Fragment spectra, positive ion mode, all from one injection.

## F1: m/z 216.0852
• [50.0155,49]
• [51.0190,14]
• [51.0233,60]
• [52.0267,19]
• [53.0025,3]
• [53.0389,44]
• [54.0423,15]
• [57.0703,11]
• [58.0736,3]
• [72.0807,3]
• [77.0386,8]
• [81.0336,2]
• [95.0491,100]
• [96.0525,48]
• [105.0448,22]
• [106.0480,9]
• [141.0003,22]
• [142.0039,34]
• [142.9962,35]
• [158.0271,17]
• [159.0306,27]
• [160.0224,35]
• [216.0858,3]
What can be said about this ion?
Losses from the precursor: C4H8 to 160.0224. Fragments with one fitting formula: 105.0448 C6H5N2+, 95.0491 C6H7O+, 77.0386 C6H5+, 57.0703 C4H9+, 53.0389 C4H5+, 51.0233 C4H3+. tR 15.3 min.

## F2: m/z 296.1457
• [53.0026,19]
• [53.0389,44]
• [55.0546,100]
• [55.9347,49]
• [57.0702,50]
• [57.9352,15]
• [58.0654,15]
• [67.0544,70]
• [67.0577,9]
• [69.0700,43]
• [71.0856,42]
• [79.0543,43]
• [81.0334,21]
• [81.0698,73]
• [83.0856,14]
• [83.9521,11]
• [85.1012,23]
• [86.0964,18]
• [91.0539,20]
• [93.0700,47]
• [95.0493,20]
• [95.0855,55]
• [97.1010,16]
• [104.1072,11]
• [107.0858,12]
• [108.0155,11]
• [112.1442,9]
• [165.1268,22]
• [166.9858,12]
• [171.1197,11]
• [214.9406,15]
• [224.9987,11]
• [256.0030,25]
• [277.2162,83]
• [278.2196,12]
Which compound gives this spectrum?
Fragments with one fitting formula: 107.0858 C8H11+, 104.1072 C5H14NO+, 97.1010 C7H13+, 95.0855 C7H11+, 95.0493 C6H7O+, 93.0700 C7H9+, 91.0539 C7H7+, 86.0964 C5H12N+, 85.1012 C6H13+, 83.0856 C6H11+, 81.0698 C6H9+, 81.0334 C5H5O+, 79.0543 C6H7+, 71.0856 C5H11+, 69.0700 C5H9+, 67.0544 C5H7+, 58.0654 C3H8N+, 57.0702 C4H9+, 55.0546 C4H7+, 53.0389 C4H5+. Often a marker: 91.0539 (benzyl or tropylium), 86.0964 (leucine or isoleucine immonium); isomers are possible. tR 14.7 min.

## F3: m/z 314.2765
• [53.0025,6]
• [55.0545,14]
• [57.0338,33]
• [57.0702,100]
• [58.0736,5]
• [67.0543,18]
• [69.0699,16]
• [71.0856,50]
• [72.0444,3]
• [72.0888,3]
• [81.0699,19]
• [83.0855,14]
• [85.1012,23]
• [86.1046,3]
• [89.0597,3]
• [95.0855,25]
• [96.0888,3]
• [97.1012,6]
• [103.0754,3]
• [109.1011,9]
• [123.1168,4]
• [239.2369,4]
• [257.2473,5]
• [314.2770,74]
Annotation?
A weak lead: MG 16:0, C19H38O4, [M+H-H2O]+. The selected precursor is its M+1 isotope peak. Confidence 0.63. tR 15.4 min.

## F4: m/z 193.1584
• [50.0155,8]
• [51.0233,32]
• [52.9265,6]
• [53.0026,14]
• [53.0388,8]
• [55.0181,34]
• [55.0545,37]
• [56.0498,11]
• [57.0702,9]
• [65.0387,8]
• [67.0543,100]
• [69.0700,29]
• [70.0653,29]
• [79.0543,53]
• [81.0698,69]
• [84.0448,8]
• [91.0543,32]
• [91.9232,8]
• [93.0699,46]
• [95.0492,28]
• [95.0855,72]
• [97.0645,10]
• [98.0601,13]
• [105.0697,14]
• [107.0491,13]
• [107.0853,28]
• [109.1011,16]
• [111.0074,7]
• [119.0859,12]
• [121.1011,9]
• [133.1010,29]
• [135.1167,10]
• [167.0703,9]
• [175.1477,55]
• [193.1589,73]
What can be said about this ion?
Losses from the precursor: H2O to 175.1477. Fragments with one fitting formula: 135.1167 C10H15+, 133.1010 C10H13+, 121.1011 C9H13+, 119.0859 C9H11+, 109.1011 C8H13+, 107.0853 C8H11+, 107.0491 C7H7O+, 105.0697 C8H9+, 95.0855 C7H11+, 95.0492 C6H7O+, 93.0699 C7H9+, 91.0543 C7H7+, 81.0698 C6H9+, 79.0543 C6H7+, 69.0700 C5H9+, 67.0543 C5H7+, 65.0387 C5H5+, 57.0702 C4H9+, 55.0545 C4H7+, 55.0181 C3H3O+, 53.0388 C4H5+, 51.0233 C4H3+. Often a marker: 91.0543 (benzyl or tropylium); isomers are possible. tR 15.3 min.

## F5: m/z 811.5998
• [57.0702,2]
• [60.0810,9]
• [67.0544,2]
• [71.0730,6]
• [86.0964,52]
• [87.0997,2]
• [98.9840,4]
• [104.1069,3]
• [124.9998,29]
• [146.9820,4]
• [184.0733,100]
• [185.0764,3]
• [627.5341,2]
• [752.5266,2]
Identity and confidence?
A weak lead: PC 38:4, C46H84NO8P, [M+H]+. The selected precursor is its M+1 isotope peak. Confidence 0.63. tR 15.1 min.

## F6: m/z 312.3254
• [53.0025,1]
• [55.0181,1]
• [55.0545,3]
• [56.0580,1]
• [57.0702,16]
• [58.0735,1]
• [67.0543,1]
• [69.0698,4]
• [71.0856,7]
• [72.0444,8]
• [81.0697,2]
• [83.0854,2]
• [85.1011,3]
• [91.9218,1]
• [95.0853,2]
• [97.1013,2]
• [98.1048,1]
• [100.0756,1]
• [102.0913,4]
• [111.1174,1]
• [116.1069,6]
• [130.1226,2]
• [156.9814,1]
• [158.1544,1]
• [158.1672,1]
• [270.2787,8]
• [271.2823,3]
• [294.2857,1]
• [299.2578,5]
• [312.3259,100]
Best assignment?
Tentatively N,N-dimethyloctadecanamide, CCCCCCCCCCCCCCCCCC(=O)N(C)C or a related isomer (C20H41NO, [M+H]+). Class: Fatty Acyls. Confidence 0.67. tR 15.5 min.
Peak assignments: 55.0181 = C3H3O+; 55.0545 = C4H7+; 57.0702 = C4H9+; 67.0543 = C5H7+; 69.0698 = C5H9+; 71.0856 = C5H11+; 72.0444 = C3H6NO+; 81.0697 = C6H9+; 83.0854 = C6H11+; 85.1011 = C6H13+; 95.0853 = C7H11+; 97.1013 = C7H13+; 100.0756 = C5H10NO+; 102.0913 = C5H12NO+; 116.1069 = C6H14NO+ loss of C14H28; 130.1226 = C7H16NO+ loss of C13H26; 158.1544 = C9H20NO+ loss of C11H22; 270.2787 = C17H36NO+ loss of C3H6; 312.3259 = precursor
Structure candidates for C20H41NO [M+H]+, most likely first: N,N-dimethyloctadecanamide, CCCCCCCCCCCCCCCCCC(=O)N(C)C: 67%; other: 33%

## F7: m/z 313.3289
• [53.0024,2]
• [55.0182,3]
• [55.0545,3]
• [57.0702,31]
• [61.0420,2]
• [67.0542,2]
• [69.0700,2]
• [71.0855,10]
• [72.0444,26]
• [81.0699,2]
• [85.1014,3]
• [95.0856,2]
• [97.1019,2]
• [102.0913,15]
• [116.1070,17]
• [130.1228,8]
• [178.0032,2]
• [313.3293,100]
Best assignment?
A weak lead: FA 18:0 amide of dimethylamine, C20H41NO, [M+H]+. The selected precursor is its M+1 isotope peak. Confidence 0.50. tR 15.3 min.

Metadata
Organism or sample type: Homo sapiens
Instrument: Q Exactive
Study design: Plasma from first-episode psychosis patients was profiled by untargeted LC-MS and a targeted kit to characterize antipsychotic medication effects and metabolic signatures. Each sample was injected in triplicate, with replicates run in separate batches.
Material: plasma
Clinical group: first episode psychosis
Study: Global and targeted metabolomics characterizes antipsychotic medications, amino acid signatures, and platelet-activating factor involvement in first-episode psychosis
